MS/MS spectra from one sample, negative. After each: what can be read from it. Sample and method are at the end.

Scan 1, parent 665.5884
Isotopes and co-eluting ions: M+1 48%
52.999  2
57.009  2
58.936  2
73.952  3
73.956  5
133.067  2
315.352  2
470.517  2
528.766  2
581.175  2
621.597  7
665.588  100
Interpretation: Likely inorganic or metal-containing ion. Eluted at 24.4 min. Collision energy 21.5.

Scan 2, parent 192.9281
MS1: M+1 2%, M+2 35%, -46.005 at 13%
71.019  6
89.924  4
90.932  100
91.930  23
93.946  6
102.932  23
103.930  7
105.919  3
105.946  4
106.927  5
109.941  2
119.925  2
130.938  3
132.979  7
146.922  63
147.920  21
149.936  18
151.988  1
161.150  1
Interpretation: Likely inorganic or metal-containing ion. Eluted at 24.4 min. Collision energy 21.5.

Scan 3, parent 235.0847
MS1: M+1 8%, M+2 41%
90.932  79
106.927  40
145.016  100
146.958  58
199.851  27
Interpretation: Likely inorganic or metal-containing ion. A better scan would help confirm this. Eluted at 24.4 min. Collision energy 21.5.

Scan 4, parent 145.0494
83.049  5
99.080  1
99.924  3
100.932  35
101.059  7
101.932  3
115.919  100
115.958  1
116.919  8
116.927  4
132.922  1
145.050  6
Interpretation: Likely inorganic or metal-containing ion. The spectrum may be mixed. Eluted at 24.4 min. Collision energy 21.5.

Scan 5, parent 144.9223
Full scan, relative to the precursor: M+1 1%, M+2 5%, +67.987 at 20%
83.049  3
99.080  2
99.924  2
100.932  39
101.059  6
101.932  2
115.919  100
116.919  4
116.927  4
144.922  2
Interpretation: Likely inorganic or metal-containing ion. Eluted at 24.4 min. Collision energy 21.5.

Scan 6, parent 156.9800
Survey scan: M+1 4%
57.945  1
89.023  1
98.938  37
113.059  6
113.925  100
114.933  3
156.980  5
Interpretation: Likely inorganic or metal-containing ion. Eluted at 24.4 min. Collision energy 21.5.

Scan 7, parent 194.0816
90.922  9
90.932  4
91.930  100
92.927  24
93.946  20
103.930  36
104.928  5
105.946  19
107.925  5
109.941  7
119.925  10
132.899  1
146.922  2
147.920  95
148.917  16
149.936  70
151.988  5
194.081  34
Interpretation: Likely inorganic or metal-containing ion. The spectrum may be mixed. Eluted at 24.4 min. Collision energy 21.5.

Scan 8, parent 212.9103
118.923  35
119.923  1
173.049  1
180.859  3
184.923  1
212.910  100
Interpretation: Likely inorganic or metal-containing ion. Eluted at 24.4 min. Collision energy 21.5.

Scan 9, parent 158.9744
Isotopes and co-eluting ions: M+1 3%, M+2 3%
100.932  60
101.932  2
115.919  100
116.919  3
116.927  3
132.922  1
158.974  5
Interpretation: Likely inorganic or metal-containing ion. Eluted at 24.4 min. Collision energy 21.5.

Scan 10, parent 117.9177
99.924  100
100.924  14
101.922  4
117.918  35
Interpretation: Likely inorganic or metal-containing ion. A better scan would help confirm this. The spectrum may be mixed. Eluted at 24.4 min. Collision energy 21.5.

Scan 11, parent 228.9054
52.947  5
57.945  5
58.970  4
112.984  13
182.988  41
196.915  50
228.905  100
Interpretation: Likely inorganic or metal-containing ion. Eluted at 24.4 min. Collision energy 21.5.

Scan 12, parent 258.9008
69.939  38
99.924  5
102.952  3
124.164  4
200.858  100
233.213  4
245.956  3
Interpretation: Likely inorganic or metal-containing ion. Eluted at 24.3 min. Collision energy 21.5.

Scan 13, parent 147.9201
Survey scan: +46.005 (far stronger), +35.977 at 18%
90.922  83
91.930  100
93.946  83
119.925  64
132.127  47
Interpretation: Likely inorganic or metal-containing ion. Eluted at 24.3 min. Collision energy 21.5.

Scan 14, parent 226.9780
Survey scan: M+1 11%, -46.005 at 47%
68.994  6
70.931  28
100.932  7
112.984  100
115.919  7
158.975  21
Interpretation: Likely inorganic or metal-containing ion. A better scan would help confirm this. Eluted at 24.4 min. Collision energy 21.5.

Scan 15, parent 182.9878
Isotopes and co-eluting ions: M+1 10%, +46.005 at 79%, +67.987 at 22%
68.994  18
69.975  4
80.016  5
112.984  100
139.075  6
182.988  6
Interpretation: Likely inorganic or metal-containing ion. A better scan would help confirm this. Eluted at 24.4 min. Collision energy 21.5.

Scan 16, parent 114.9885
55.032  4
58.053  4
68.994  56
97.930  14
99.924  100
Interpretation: Likely inorganic or metal-containing ion. A better scan would help confirm this. The spectrum may be mixed. Eluted at 24.3 min. Collision energy 21.5.

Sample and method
Species: Solanum lycopersicum
Mass spectrometer: Thermo Q Exactive Plus Orbitrap
Sample: method: C30 reversed phase, negative mode; material: roots; treatment: hypoxia (48 h waterlogging); strain: Moneymaker; extract: isopropanol/chloroform/methanol lipid extraction
Title: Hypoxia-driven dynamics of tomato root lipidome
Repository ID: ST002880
